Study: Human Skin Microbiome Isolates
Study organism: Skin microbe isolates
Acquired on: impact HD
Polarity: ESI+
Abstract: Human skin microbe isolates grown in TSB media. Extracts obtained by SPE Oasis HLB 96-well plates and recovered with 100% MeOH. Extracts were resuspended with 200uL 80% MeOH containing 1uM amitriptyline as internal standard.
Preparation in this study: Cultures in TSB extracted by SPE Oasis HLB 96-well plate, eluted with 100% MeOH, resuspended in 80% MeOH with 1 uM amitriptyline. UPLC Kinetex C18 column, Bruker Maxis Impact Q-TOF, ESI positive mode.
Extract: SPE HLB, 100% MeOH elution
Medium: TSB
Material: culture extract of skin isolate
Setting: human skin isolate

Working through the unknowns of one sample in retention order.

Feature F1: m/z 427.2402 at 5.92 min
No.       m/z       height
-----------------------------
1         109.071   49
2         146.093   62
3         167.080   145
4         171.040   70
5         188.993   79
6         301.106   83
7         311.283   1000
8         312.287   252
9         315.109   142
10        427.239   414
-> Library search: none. No formula scored well. Fragments with one fitting formula: 171.040 C6H7N2O4+, 146.093 C5H12N3O2+.

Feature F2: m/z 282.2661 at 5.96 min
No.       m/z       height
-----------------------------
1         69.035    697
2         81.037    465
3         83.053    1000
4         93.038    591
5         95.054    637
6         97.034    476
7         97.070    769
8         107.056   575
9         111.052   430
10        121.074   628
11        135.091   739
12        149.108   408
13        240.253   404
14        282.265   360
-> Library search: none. No formula scored well.

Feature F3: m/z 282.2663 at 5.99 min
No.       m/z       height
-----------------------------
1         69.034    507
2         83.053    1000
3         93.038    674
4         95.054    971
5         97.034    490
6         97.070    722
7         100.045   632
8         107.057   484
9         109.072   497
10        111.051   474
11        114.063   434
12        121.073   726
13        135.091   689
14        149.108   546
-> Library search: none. No formula scored well.

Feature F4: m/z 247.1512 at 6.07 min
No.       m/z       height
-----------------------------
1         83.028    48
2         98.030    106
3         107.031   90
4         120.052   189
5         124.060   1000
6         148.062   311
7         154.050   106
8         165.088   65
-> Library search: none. No formula scored well.

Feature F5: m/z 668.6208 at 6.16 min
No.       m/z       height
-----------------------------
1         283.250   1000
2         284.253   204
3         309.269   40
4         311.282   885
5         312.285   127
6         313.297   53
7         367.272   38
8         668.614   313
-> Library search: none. Formula candidates: C41H82NO5+ (score 0.64, explains 70%).

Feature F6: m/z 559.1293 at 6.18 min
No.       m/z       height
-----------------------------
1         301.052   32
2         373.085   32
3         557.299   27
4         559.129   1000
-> Tentative composition C26H25ClN6NaO3S+. This scan alone may not settle the call.
Structure candidates for C26H25ClN6O3S [M+Na]+, most likely first: N#CCCN(C1CCCC1)S(=O)(=O)c1ccc(Nc2ncc3c(n2)-c2ccc(Cl)cc2NC(=O)C3)cc1, p=0.08; [C-]#[N+]CCN(C1CCCC1)S(=O)(=O)c1ccc(Nc2ncc3c(n2)-c2ccc(Cl)cc2NC(=O)C3)cc1, p=0.03; something else, p=0.89

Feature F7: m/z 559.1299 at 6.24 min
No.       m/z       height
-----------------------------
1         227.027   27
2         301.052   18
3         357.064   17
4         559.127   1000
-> Tentative composition C26H25ClN6NaO3S+. This scan alone may not settle the call.
Structure candidates for C26H25ClN6O3S [M+Na]+, most likely first: N#CCCN(C1CCCC1)S(=O)(=O)c1ccc(Nc2ncc3c(n2)-c2ccc(Cl)cc2NC(=O)C3)cc1, p=0.08; [C-]#[N+]CCN(C1CCCC1)S(=O)(=O)c1ccc(Nc2ncc3c(n2)-c2ccc(Cl)cc2NC(=O)C3)cc1, p=0.03; something else, p=0.89

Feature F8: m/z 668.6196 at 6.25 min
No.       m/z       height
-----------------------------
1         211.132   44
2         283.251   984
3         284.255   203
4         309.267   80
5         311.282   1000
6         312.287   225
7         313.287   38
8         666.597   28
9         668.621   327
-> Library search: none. Formula candidates: C41H82NO5+ (score 0.59, explains 66%).
